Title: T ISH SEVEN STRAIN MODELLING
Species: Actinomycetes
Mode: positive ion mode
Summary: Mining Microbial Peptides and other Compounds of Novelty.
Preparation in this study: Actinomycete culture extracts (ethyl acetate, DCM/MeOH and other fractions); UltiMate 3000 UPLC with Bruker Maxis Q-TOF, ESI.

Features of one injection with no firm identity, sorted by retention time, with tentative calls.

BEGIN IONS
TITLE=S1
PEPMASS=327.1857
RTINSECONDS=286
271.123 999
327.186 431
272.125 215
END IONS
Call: Mass differences fit C4H8 to 271.123. Formula candidates: C23H23N2+ (score 0.50, explains 60%).

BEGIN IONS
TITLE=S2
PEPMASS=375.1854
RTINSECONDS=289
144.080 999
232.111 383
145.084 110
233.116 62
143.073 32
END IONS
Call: Low-mass fragments fit 144.080 C10H10N+. Formula candidates: C19H27N4O2S+ (score 0.16, explains 100%).

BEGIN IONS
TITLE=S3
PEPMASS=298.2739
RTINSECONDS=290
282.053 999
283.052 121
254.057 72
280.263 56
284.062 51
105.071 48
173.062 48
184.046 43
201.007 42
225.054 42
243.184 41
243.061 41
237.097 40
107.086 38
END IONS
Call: Best ion formula, uncertain: C18H36NO2+. Much of the strong signal is not assigned to this ion.

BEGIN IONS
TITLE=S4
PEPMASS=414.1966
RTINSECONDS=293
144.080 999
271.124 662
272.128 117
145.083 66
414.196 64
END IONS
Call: Low-mass fragments fit 144.080 C10H10N+.

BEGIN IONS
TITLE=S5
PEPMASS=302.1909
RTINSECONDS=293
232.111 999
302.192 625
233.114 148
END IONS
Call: Formula candidates: C22H24N+ (score 0.71, explains 46%).

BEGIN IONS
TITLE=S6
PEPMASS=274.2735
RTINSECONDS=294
274.274 999 precursor
256.263 201 C16H34NO+ (loss of H2O)
106.085 72 C4H12NO2+ (loss of C12H24)
257.265 54
230.250 39
144.044 25
102.091 24 C5H12NO+ (loss of C11H24O)
124.120 13
231.249 8
95.082 7
202.167 7
107.086 7
188.973 7
212.236 7
END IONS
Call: [M+H]+ of C16H35NO2; a weak lead is Lauryldiethanolamine, CCCCCCCCCCCCN(CCO)CCO or something close to it. Estimated probability 0.65.
Possible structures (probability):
- 65% Lauryldiethanolamine, CCCCCCCCCCCCN(CCO)CCO as [M+H]+
- 3% Palmitic acid, CCCCCCCCCCCCCCCC(=O)O as [M+NH4]+
- 32% something else

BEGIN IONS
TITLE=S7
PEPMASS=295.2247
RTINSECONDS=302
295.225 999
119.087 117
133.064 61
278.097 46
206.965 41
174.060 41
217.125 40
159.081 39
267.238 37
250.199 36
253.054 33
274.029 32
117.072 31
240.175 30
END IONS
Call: Unknown.

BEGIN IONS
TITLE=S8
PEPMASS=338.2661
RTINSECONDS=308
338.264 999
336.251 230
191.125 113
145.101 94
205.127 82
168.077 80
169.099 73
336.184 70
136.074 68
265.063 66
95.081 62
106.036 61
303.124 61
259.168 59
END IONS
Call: Best ion formula, uncertain: C18H37NNaO3+. Another ion of the same compound would help confirm this.

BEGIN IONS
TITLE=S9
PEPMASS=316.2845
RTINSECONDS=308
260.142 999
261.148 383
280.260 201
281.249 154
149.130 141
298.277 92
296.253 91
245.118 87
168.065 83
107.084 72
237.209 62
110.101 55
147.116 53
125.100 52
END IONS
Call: Best ion formula, uncertain: C18H38NO3+. Much of the strong signal is not assigned to this ion.

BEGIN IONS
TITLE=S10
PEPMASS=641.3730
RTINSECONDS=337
299.256 999 C18H35O3+
225.220 246 C15H29O+
300.257 156
317.269 139 C18H37O4+
137.133 134 C10H17+
207.211 112 C15H27+
145.047 111
243.227 101
125.131 100 C9H17+
261.242 63 C15H33O3+
602.026 62
112.125 60
123.115 58 C9H15+
95.083 56
END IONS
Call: Best ion formula, uncertain: C30H57O14+.

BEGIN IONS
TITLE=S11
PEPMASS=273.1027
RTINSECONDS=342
185.071 999 C11H9N2O+ (loss of C7H4)
167.060 328 C11H7N2+ (loss of C7H6O)
273.106 122
186.073 96
213.067 80 C17H9+ (loss of CH4N2O)
168.065 38
END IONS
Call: [M+H]+ of C18H12N2O; best candidate, uncertain: phenyl(9H-pyrido[3,4-b]indol-1-yl)methanone, O=C(c1ccccc1)c1nccc2c1[nH]c1ccccc12. This scan alone may not settle the call. Estimated probability 0.64.
Possible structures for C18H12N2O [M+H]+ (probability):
- 64% phenyl(9H-pyrido[3,4-b]indol-1-yl)methanone, O=C(c1ccccc1)c1nccc2c1[nH]c1ccccc12
- 36% something else

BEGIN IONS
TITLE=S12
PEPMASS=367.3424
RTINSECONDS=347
308.296 999 C20H38NO+ (loss of CH5N3)
367.343 583 precursor
300.091 408
350.318 232 C21H40N3O+ (loss of NH3)
312.093 216
309.298 187
307.314 131
114.103 127
301.092 76
194.050 70
325.318 70 C20H41N2O+ (loss of CH2N2)
219.212 63 C16H27+ (loss of C5H16N4O)
313.094 59
266.248 47 C17H32NO+ (loss of C4H11N3)
END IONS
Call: Likely formula C21H42N4O ([M+H]+, ion C21H43N4O+). Estimated probability 0.75.

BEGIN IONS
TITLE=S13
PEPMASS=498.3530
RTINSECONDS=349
115.086 999 C5H11N2O+
226.119 264 C10H16N3O3+
102.054 224 C4H8NO2+
254.247 207 C16H32NO+
144.080 146 C10H10N+
199.168 134 C12H23O2+
116.091 109
160.031 109
227.154 107 C15H19N2+
297.304 107
346.201 100
112.076 98 C6H10NO+
250.117 96 C12H16N3O3+
184.103 95
END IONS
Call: Likely formula C26H47N3O6 ([M+H]+, ion C26H48N3O6+). This scan alone may not settle the call. Estimated probability 0.76.
Possible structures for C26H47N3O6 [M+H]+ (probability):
- 14% CCCCCCCCCCCCCC(O)CC(=O)NC(CCC(=O)O)C(=O)N1CCCC1C(N)=O (in silico)
- 86% something else

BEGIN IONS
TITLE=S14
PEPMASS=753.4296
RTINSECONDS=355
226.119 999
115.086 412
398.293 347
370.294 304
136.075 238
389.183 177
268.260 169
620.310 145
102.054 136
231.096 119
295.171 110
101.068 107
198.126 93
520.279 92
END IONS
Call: Low-mass fragments fit 115.086 C5H11N2O+, 102.054 C4H8NO2+. Formula candidates: C33H57N10O10+ (score 0.10, explains 100%).

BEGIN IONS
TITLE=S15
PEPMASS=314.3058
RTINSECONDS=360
296.291 999 C19H38NO+ (loss of H2O)
297.297 281
184.167 218
240.230 206 C15H30NO+ (loss of C4H10O)
170.152 185 C10H20NO+ (loss of C9H20O)
142.121 132
156.137 130 C9H18NO+ (loss of C10H22O)
198.181 77
227.222 64
212.198 59 C13H26NO+ (loss of C6H14O)
226.218 56
105.034 53
149.130 47
135.114 43
END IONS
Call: Likely formula C19H39NO2 ([M+H]+, ion C19H40NO2+). Estimated probability 0.84.

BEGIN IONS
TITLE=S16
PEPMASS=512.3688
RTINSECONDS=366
115.086 999 C5H11N2O+
268.266 245
102.056 220
226.122 109 C15H16NO+
370.295 102 C21H40NO4+ (loss of C6H10N2O2)
268.126 88 C12H18N3O4+
233.227 85 C17H29+
130.048 75
163.147 69 C12H19+
102.098 61
251.235 57 C17H31O+
116.071 52
226.092 52
214.154 52 C10H20N3O2+
END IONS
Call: Likely formula C27H49N3O6 ([M+H]+, ion C27H50N3O6+). Class: Carboxylic acids and derivatives. This scan alone may not settle the call. Estimated probability 0.86.

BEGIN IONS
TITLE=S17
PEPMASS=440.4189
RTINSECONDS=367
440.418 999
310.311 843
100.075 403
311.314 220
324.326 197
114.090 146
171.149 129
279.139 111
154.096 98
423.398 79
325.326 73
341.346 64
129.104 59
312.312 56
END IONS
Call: Formula candidates: C26H54N3O2+ (score 0.27, explains 56%).

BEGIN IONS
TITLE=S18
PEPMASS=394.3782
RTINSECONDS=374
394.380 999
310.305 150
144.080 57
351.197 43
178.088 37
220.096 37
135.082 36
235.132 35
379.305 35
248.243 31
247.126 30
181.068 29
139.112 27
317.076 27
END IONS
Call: Low-mass fragments fit 144.080 C10H10N+, 139.112 C9H15O+.

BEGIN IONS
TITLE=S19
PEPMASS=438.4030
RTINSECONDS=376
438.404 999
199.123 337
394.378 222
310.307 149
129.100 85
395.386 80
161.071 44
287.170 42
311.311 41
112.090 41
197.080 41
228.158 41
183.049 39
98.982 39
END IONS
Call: No annotation.

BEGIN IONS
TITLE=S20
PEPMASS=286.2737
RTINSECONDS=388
269.247 999 C17H33O2+ (loss of NH3)
268.262 860 C17H34NO+ (loss of H2O)
109.101 300 C8H13+ (loss of C9H23NO2)
270.253 242
95.087 238
135.119 78
156.118 72
195.050 69
166.166 64
147.097 59
279.066 58
265.030 56
207.014 55
215.139 55
END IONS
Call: [M+H]+ of C17H35NO2; probably Pentadecanoyl Ethanolamide, CCCCCCCCCCCCCCC(=O)NCCO or a near isomer. Estimated probability 0.77.
Possible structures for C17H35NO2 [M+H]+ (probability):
- 14% Pentadecanoyl Ethanolamide, CCCCCCCCCCCCCCC(=O)NCCO
- 86% something else

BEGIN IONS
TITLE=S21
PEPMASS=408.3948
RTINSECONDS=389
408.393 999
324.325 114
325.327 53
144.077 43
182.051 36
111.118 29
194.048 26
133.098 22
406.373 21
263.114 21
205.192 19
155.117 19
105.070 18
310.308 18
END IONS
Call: Low-mass fragments fit 105.070 C8H9+.

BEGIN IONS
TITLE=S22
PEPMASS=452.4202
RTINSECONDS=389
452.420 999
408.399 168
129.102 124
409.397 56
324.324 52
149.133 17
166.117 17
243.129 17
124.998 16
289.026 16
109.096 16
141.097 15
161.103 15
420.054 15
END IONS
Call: Low-mass fragments fit 149.133 C11H17+.

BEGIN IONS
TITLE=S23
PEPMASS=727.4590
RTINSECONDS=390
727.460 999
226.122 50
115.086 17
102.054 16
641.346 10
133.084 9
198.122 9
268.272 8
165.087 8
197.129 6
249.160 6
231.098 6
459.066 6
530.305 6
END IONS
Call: Low-mass fragments fit 115.086 C5H11N2O+, 102.054 C4H8NO2+.

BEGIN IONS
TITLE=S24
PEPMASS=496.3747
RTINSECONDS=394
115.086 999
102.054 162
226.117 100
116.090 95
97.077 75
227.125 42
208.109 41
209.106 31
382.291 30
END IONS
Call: Low-mass fragments fit 115.086 C5H11N2O+, 102.054 C4H8NO2+. Formula candidates: C27H50N3O5+ (score 0.39, explains 80%).

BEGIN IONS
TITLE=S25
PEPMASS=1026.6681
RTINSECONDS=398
199.180 999 C11H23N2O+
227.175 965 C12H23N2O2+
201.122 804 C9H17N2O3+
342.209 762
229.119 659
328.187 592
148.061 431
441.269 383
473.323 352
215.103 269
413.274 233
213.160 223 C11H21N2O2+
130.049 204 C5H8NO3+
455.284 182
END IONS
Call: [M+H]+ of C51H91N7O14; a weak lead is CC(C)CCCCCCCC(O)CC(=O)NC(CCC(=O)O)C(=O)NC(CC(C)C)C(=O)NC(CC(C)C)C(=O)NC(C(=O)NC(CC(=O)O)C(=O)NC(CC(C)C)C(=O)NC(CC(C)C)C(=O)O)C(C)C or something close to it. Class: Carboxylic acids and derivatives. This scan alone may not settle the call. Estimated probability 0.50.
Possible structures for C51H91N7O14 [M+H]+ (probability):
- 28% CC(C)CCCCCCCC(O)CC(=O)NC(CCC(=O)O)C(=O)NC(CC(C)C)C(=O)NC(CC(C)C)C(=O)NC(C(=O)NC(CC(=O)O)C(=O)NC(CC(C)C)C(=O)NC(CC(C)C)C(=O)O)C(C)C
- 72% something else

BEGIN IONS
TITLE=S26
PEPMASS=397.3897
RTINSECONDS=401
338.340 999 C22H44NO+ (loss of CH5N3)
397.390 935 precursor
339.342 422
114.102 381 C5H12N3+
380.360 230 C23H46N3O+ (loss of NH3)
337.356 109 C22H45N2+ (loss of CH4N2O)
284.294 96 C18H38NO+ (loss of C5H11N3)
115.090 81
97.079 74
109.100 73 C8H13+
267.274 64
97.100 55 C7H13+
133.967 55
95.087 49
END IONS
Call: Likely formula C23H48N4O ([M+H]+, ion C23H49N4O+). Estimated probability 0.85.

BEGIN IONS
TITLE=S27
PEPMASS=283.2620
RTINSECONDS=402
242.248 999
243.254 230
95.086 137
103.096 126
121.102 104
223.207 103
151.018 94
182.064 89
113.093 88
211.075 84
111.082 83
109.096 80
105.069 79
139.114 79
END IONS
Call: Best ion formula, uncertain: C18H35O2+. Much of the strong signal is not assigned to this ion.

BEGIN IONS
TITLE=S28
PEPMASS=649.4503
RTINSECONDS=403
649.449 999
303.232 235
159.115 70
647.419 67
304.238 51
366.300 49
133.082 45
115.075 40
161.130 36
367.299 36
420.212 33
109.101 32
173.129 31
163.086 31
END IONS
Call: Low-mass fragments fit 109.101 C8H13+.

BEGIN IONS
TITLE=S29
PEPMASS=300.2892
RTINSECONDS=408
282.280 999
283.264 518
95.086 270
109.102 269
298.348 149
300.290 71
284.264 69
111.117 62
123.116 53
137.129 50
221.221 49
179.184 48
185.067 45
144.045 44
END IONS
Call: Best ion formula, uncertain: C18H38NO2+. This scan alone may not settle the call.
